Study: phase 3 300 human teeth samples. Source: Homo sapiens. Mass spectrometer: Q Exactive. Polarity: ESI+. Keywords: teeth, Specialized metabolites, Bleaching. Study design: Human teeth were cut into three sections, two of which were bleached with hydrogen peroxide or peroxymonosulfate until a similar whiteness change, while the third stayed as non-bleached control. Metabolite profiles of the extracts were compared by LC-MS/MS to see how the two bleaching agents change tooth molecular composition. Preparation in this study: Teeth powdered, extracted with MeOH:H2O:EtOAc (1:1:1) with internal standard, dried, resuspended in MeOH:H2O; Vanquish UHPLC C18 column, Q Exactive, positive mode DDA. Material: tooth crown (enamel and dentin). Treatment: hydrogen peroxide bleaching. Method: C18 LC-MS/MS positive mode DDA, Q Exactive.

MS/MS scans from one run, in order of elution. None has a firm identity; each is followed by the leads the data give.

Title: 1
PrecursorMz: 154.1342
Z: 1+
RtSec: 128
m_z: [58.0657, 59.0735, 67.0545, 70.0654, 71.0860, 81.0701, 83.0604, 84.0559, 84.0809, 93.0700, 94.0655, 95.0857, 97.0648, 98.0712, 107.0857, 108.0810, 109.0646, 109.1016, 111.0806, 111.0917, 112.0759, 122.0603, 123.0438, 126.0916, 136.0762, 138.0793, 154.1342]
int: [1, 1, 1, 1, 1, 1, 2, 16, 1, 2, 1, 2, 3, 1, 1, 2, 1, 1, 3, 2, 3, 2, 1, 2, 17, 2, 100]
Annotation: Best ion formula, uncertain: C8H16N3+.

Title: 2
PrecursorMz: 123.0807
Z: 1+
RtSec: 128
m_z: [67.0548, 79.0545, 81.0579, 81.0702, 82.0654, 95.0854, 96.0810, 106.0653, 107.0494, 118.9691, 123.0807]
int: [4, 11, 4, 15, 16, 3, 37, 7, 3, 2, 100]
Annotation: Precursor loses C2H2O to 81.0702. C8H11O+; most likely C8H10O as [M+H]+. No structure assigned.

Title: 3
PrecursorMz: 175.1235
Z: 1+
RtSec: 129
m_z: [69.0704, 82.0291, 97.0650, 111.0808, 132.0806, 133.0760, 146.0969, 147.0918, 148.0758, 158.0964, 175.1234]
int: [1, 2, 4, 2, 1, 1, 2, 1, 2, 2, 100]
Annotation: Precursor loses NH3 to 158.0964, C2H4 to 147.0918, C3H6 to 133.0760. Ion formula C11H15N2+; adduct and structure open. A better scan would help confirm this.

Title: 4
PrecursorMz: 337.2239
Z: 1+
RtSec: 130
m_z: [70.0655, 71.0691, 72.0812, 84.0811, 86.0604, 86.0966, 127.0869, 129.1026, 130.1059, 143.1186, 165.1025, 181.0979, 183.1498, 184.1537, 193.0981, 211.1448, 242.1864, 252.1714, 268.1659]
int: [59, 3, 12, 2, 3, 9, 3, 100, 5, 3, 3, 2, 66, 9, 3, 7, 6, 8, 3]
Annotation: Best ion formula, uncertain: C17H29N4O3+. Another ion of the same compound would help confirm this.

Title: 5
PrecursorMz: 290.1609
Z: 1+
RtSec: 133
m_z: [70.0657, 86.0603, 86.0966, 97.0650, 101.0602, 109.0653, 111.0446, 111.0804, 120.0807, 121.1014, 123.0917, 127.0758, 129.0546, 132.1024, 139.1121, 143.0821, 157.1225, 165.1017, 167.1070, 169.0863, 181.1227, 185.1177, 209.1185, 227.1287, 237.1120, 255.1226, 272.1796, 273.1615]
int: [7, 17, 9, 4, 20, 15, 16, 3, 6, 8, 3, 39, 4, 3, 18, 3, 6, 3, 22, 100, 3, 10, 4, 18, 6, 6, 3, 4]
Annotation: C13H24NO6+; most likely C13H20O6 as [M+NH4]+. No structure assigned.
Structure candidates for C13H20O6 [M+NH4]+, most likely first: 6,8-dioxotridecanedioic acid, O=C(O)CCCCC(=O)CC(=O)CCCCC(=O)O: 5%; CCC1CC(=O)OC(C)CC(=O)OC(C)CC(=O)O1: 3%; CC(C)(CC(=O)CC(=O)CC(C)(C)C(=O)O)C(=O)O (in silico): 3%; other: 89%

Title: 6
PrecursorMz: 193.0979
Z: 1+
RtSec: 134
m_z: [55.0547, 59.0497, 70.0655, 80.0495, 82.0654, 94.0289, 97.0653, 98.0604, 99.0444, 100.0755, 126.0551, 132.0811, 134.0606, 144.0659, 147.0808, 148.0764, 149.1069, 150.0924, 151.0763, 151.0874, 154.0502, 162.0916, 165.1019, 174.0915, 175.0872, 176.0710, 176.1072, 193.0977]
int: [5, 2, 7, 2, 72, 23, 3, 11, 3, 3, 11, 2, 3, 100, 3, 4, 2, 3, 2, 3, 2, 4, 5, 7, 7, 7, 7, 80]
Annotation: Best ion formula, uncertain: C10H13N2O2+.

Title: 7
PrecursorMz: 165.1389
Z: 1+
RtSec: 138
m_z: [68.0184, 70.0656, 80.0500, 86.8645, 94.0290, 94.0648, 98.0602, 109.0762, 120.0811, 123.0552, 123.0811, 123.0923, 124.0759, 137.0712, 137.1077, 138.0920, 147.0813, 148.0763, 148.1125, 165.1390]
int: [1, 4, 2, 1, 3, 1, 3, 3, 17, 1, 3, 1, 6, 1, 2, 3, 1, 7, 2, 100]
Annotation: Precursor loses NH3 to 148.1125, C2H4 to 137.1077, C2H7N to 120.0811, C4H8 to 109.0762. Best ion formula, uncertain: C10H17N2+.

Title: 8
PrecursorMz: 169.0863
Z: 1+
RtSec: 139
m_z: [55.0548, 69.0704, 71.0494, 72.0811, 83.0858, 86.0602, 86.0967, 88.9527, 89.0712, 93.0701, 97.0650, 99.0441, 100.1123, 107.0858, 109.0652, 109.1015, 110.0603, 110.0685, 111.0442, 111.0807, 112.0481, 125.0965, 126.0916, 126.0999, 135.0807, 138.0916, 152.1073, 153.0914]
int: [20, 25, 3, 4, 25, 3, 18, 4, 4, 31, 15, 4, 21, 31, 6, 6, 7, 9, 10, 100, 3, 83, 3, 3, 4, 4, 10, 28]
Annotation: Precursor loses CO2 to 125.0965, C3H2O3 to 83.0858. Fragments with one fitting formula: 125.0965 C8H13O+, 111.0807 C7H11O+, 107.0858 C8H11+, 93.0701 C7H9+, 69.0704 C5H9+.

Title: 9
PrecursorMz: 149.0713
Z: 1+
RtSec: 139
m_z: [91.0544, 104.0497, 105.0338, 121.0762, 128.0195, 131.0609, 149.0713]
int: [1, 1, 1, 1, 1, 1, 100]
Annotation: Precursor loses H2O to 131.0609, CO to 121.0762, CH3NO to 104.0497. C8H9N2O+; most likely C8H8N2O as [M+H]+. No structure assigned.

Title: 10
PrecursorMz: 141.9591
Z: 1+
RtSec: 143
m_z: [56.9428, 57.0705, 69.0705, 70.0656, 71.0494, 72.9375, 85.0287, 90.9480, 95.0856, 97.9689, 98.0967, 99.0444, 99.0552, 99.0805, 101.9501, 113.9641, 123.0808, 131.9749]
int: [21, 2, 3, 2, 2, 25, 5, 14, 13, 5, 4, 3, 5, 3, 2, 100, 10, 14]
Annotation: Reads as iron adduct ion (FeC3H4NO2+).

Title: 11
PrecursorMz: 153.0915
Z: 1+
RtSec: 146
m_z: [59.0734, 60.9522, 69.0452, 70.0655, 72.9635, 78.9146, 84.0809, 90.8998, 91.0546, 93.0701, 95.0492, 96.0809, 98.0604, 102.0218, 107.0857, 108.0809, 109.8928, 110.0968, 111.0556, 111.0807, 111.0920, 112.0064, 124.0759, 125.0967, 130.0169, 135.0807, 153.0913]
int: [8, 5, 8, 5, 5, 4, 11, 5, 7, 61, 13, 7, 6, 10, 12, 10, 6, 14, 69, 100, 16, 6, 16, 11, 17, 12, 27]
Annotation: Precursor loses H2O to 135.0807, C2H2O to 111.0807, CH2O2 to 107.0857, C2H4O2 to 93.0701. Fragments with one fitting formula: 124.0759 C7H10NO+, 111.0920 C6H11N2+, 111.0807 C7H11O+, 111.0556 C5H7N2O+, 93.0701 C7H9+.

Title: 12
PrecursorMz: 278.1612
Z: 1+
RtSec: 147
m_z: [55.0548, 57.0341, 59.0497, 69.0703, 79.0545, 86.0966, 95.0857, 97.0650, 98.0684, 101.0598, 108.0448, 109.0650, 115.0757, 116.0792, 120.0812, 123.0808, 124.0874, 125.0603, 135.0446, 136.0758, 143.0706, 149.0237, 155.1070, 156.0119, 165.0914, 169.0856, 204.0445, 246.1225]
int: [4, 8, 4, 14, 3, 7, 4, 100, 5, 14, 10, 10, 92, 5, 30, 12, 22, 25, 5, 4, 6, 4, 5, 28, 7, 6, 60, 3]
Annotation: Best ion formula, uncertain: C12H24NO6+.

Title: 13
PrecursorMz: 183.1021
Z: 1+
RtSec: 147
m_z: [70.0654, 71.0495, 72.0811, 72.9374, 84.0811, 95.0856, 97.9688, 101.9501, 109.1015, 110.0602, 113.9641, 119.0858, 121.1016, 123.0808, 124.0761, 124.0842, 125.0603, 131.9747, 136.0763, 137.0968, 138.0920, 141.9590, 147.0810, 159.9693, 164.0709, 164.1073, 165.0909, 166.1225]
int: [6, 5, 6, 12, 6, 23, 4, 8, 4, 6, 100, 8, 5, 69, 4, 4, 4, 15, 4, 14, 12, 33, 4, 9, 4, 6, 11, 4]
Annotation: Precursor loses H2O to 165.0909, CH2O2 to 137.0968, C2H4O2 to 123.0808. Fragments with one fitting formula: 138.0920 C8H12NO+, 137.0968 C9H13O+, 123.0808 C8H11O+, 119.0858 C9H11+, 95.0856 C7H11+.

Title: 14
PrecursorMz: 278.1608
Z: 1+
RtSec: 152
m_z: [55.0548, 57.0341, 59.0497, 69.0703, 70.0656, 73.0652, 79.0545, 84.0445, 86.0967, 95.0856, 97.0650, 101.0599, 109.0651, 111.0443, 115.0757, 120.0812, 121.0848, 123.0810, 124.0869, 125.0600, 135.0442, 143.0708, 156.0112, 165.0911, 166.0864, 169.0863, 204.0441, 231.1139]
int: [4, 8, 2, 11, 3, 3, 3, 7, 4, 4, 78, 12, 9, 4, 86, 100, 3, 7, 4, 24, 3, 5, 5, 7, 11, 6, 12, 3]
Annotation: Fragments with one fitting formula: 115.0757 C6H11O2+, 101.0599 C5H9O2+, 97.0650 C6H9O+, 69.0703 C5H9+, 57.0341 C3H5O+. Tentative formulas, best first: C12H24NO6+ (score 0.60, explains 90%).

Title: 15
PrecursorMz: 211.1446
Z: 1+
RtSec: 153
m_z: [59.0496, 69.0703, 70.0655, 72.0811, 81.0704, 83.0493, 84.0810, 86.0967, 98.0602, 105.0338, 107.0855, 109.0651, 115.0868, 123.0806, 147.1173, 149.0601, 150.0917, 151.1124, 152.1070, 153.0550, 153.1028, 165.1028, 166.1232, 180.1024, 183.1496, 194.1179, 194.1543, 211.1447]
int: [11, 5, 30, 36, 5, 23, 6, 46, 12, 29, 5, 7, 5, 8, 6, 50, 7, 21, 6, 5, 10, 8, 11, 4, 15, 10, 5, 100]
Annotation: Precursor loses NH3 to 194.1179, CO to 183.1496, CH3NO to 166.1232, C2H6O to 165.1028. Best ion formula, uncertain: C11H19N2O2+.
Structure candidates, most likely first: 3,4-Methylenedioxy-N-methylamphetamine (MDMA), CNC(C)Cc1ccc2c(c1)OCO2 as [M+NH4]+: 9%; Cyclo(proline-leucine), CC(C)CC1NC(=O)C2CCCN2C1=O as [M+H]+: 4%; other: 87%
